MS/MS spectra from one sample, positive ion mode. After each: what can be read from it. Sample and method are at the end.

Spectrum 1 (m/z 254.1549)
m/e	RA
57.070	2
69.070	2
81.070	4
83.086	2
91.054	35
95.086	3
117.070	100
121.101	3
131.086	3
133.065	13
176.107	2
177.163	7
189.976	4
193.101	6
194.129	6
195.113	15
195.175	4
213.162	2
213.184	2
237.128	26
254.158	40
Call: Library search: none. Ranked ion formulas (unconfirmed): C17H20NO+, score 0.78. Top candidate: [M+H]+ of C17H19NO. If C17H20NO+: peaks explained: 237.128 C17H17O+, 193.101 C15H13+, 133.065 C9H9O+, 117.070 C9H9+, 91.054 C7H7+. Neutral losses: NH3 to 237.128. Eluted at 632 s.

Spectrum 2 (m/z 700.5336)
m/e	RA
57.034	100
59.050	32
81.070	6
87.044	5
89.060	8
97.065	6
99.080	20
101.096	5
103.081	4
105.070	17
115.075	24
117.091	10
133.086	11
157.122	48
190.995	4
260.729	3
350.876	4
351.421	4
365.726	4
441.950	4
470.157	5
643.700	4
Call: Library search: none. Ranked ion formulas (unconfirmed): C39H74NO9+, score 0.20. Fragments with one fitting formula: 157.122 C9H17O2+, 133.086 C6H13O3+, 117.091 C6H13O2+, 115.075 C6H11O2+, 105.070 C8H9+, 101.096 C6H13O+, 99.080 C6H11O+, 97.065 C6H9O+, 89.060 C4H9O2+, 87.044 C4H7O2+, 81.070 C6H9+, 59.050 C3H7O+, 57.034 C3H5O+. Eluted at 711 s.

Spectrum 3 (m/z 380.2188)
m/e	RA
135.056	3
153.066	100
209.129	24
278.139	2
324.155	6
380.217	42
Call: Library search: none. Ranked ion formulas (unconfirmed): C19H30N3O5+, score 0.83. Top candidate: [M+H]+ of C19H29N3O5. If C19H30N3O5+: fragment formulas: 324.155 C15H22N3O5+, 209.129 C11H17N2O2+, 153.066 C7H9N2O2+. Eluted at 659 s.

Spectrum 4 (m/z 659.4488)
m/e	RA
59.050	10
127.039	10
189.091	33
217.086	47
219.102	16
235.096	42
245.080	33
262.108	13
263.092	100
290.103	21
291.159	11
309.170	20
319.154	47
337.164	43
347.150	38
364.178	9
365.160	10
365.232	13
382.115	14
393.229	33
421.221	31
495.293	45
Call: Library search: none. Formula: undetermined. Fragments with one fitting formula: 127.039 C6H7O3+, 59.050 C3H7O+. Eluted at 736 s.

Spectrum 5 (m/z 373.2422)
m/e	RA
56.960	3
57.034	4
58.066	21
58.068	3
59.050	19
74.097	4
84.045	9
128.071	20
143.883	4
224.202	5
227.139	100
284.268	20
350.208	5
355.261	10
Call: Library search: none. Formula: undetermined. Fragments with one fitting formula: 128.071 C6H10NO2+, 84.045 C4H6NO+, 59.050 C3H7O+, 58.066 C3H8N+. Eluted at 662 s.

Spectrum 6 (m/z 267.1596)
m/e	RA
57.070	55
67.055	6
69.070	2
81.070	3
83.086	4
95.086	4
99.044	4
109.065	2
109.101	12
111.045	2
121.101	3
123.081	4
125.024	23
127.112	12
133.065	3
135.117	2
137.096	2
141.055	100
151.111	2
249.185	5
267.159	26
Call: Likely formula C15H22O4 ([M+H]+, ion C15H23O4+). Confidence 0.72. Eluted at 680 s.
Fragment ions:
  267.159: C15H23O4+ (precursor)
  141.055: C7H9O3+
  127.112: C8H15O+
  125.024: C6H5O3+
  109.101: C8H13+
  95.086: C7H11+
  67.055: C5H7+
  57.070: C4H9+

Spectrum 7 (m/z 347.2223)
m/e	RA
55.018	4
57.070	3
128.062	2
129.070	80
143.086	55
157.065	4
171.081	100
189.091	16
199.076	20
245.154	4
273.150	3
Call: Likely formula C21H30O4 ([M+H]+, ion C21H31O4+). Confidence 0.86. Eluted at 712 s.
Fragment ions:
  245.154: C16H21O2+
  189.091: C12H13O2+
  171.081: C12H11O+
  143.086: C11H11+
  129.070: C10H9+

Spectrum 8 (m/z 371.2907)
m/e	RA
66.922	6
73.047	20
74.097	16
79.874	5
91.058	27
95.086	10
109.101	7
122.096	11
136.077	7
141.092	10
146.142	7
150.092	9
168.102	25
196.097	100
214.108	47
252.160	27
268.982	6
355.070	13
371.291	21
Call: Ion formula probably C20H39N2O4+. Confidence 0.65. Eluted at 715 s.
Fragment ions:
  371.291: C20H39N2O4+ (precursor)
  214.108: C10H16NO4+
  196.097: C10H14NO3+
  168.102: C9H14NO2+
  150.092: C9H12NO+
  141.092: C8H13O2+
  136.077: C8H10NO+
  122.096: C8H12N+
  109.101: C8H13+
  95.086: C7H11+
  74.097: C4H12N+

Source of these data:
Source given for the study: 818|Bacteroides thetaiotaomicron
Mass spectrometer: Q Exactive
Sample metadata: method: C18 reverse phase, positive mode, Q Exactive; extract: C18 SPE, methanol-water (1:1); time: 72 h; treatment: Buns extract; medium: PSB
Study: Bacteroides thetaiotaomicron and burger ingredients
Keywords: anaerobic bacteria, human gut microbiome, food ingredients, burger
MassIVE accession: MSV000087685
